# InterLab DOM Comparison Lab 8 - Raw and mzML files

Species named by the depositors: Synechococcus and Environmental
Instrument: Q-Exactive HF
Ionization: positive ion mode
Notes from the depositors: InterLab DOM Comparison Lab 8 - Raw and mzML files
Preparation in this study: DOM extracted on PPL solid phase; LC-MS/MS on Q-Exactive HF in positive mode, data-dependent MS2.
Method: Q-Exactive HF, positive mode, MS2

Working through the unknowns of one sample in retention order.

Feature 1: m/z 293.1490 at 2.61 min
S above 50% of base peak	163.0865 [C9H11N2O+ (loss of C6H10O3)], 293.1488 [precursor]
M 15-50%	275.1390 [C15H19N2O3+ (loss of H2O)]
W below 15%	104.0533, 147.0475, 164.0741, 176.1065, 219.1128, 233.0915 [C12H13N2O3+ (loss of C3H8O)], 233.1274, 247.1073 [C13H15N2O3+ (loss of C2H6O)], 247.1434, 248.1275, 249.1586, 261.1229 [C14H17N2O3+ (loss of CH4O)], 275.1022, 276.0865, 276.1223
Call: Likely formula C15H20N2O4 ([M+H]+, ion C15H21N2O4+).

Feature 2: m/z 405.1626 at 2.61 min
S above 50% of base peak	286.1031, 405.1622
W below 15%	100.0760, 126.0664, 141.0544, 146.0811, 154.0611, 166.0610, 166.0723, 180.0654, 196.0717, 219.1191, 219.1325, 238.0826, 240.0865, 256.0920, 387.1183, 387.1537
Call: Ranked ion formulas (unconfirmed): C16H21N8O5+, score 0.58. The first would be C16H20N8O5 as [M+H]+. Under C16H21N8O5+: main product ions: 387.1537 C16H19N8O4+, 240.0865 C11H14NO5+, 238.0826 C10H12N3O4+, 196.0717 C8H10N3O3+, 180.0654 C9H10NO3+, 166.0610 C7H8N3O2+, 154.0611 C6H8N3O2+, 146.0811 C6H12NO3+, 141.0544 C7H9O3+, 126.0664 C5H8N3O+, 100.0760 C5H10NO+.

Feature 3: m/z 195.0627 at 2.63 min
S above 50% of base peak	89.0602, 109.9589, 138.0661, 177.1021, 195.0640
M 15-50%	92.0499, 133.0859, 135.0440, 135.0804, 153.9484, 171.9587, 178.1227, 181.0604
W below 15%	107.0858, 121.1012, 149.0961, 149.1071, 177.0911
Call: Likely formula C8H12O4 ([M+Na]+, ion C8H12NaO4+).

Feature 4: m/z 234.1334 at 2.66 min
S above 50% of base peak	128.0706 [C6H10NO2+ (loss of C4H10O3)], 188.0027, 202.1072 [C9H16NO4+ (loss of CH4O)]
M 15-50%	72.0450 [C3H6NO+ (loss of C7H14O4)], 110.0603 [C6H8NO+ (loss of C4H12O4)], 114.0552 [C5H8NO2+ (loss of C5H12O3)], 116.0708 [C5H10NO2+ (loss of C5H10O3)], 152.0705 [C8H10NO2+ (loss of C2H10O3)], 160.0967 [C7H14NO3+ (loss of C3H6O2)], 170.0810 [C8H12NO3+ (loss of C2H8O2)]
W below 15%	74.0606 [C3H8NO+ (loss of C7H12O4)], 83.0497 [C5H7O+ (loss of C5H13NO4)], 86.0606 [C4H8NO+ (loss of C6H12O4)], 99.0443 [C5H7O2+ (loss of C5H13NO3)], 101.0601 [C5H9O2+ (loss of C5H11NO3)], 111.0443 [C6H7O2+ (loss of C4H13NO3)], 143.0703 [C7H11O3+ (loss of C3H9NO2)], 217.0282
Call: Tentatively N-(4-hydroxy-5,6-dimethoxy-2-methyloxan-3-yl)acetamide, COC1OC(C)C(NC(C)=O)C(O)C1OC or a related isomer (C10H19NO5, [M+H]+). Class: Organooxygen compounds.

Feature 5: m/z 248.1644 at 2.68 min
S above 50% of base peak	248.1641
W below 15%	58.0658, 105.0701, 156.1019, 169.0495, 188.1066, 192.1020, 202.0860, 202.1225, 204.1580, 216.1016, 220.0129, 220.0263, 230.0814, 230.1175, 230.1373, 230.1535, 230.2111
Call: Best ion formula, uncertain: C15H22NO2+.

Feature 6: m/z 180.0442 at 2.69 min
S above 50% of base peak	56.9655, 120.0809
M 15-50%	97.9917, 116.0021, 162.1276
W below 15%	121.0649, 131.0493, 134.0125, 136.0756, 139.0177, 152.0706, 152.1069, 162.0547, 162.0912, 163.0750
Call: Reads as calcium adduct ion (CaC6H10N3O+).

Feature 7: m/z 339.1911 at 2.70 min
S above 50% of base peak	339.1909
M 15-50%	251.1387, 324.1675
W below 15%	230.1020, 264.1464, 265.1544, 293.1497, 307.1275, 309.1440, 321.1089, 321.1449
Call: Best ion formula, uncertain: C17H27N2O5+.

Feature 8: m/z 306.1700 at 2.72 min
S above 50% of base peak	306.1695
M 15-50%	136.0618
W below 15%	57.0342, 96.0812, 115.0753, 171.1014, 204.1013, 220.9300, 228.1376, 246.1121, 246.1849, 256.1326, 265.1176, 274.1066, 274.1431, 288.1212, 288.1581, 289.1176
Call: Best ion formula, uncertain: C17H24NO4+. The call may need more than this one scan.

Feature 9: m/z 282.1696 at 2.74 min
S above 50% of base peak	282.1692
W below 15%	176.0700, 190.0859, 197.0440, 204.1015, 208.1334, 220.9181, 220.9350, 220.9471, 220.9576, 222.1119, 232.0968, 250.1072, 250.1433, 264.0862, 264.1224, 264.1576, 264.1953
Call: Best ion formula, uncertain: C15H24NO4+.

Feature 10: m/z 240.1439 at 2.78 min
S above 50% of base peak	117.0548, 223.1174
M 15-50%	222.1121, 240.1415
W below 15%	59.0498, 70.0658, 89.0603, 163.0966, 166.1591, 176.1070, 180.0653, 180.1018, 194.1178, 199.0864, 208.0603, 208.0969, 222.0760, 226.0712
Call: Mass differences fit NH3 to 223.1174. Ranked ion formulas (unconfirmed): C9H22NO6+, score 0.84. Under C9H22NO6+: assigned ions: 223.1174 C9H19O6+, 163.0966 C7H15O4+, 117.0548 C5H9O3+, 89.0603 C4H9O2+, 59.0498 C3H7O+.

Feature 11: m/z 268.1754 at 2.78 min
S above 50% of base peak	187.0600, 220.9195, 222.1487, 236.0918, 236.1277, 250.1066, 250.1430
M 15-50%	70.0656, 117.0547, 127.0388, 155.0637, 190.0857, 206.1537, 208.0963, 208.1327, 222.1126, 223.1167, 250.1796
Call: Best ion formula, uncertain: C11H26NO6+. The call may need more than this one scan.

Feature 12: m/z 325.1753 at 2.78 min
S above 50% of base peak	325.1753 [precursor]
W below 15%	247.1076 [C13H15N2O3+ (loss of C3H10O2)], 251.1388 [C13H19N2O3+ (loss of C3H6O2)], 262.1070 [C14H16NO4+ (loss of C2H9NO)], 265.1179 [C13H17N2O4+ (loss of C3H8O)], 266.1624 [C14H22N2O3+•], 275.1027, 279.1345 [C14H19N2O4+ (loss of C2H6O)], 290.1012, 293.1130, 293.1494 [C15H21N2O4+ (loss of CH4O)], 295.1282, 301.6873, 307.0913, 307.1294, 307.1660 [C16H23N2O4+ (loss of H2O)], 308.1124, 310.1520 [C15H22N2O5+•]
Call: Best ion formula, uncertain: C16H25N2O5+.

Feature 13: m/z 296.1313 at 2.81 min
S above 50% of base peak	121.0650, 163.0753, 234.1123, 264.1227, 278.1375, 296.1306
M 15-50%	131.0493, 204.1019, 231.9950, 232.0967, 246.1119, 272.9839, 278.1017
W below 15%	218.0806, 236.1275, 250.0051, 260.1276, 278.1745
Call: Fragments with one fitting formula: 121.0650 C8H9O+.

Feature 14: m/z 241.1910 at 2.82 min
S above 50% of base peak	130.0863 [C6H12NO2+ (loss of C7H13N)], 241.1907 [precursor]
M 15-50%	70.0658 [C4H8N+ (loss of C9H17NO2)], 84.0449 [C4H6NO+ (loss of C9H19NO)], 181.0970, 216.1754, 223.1072
W below 15%	96.0812 [C6H10N+ (loss of C7H15NO2)], 163.0864, 167.0702, 167.0813, 177.0910, 181.0859, 182.0813, 196.0968, 209.0918, 223.0960, 224.0915
Call: Likely formula C13H24N2O2 ([M+H]+, ion C13H25N2O2+). A better scan would help confirm this.

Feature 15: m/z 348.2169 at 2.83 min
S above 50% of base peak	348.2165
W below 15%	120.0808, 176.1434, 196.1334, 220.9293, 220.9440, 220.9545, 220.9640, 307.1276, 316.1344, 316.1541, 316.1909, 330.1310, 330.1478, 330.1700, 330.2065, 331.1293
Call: Best ion formula, uncertain: C20H30NO4+.
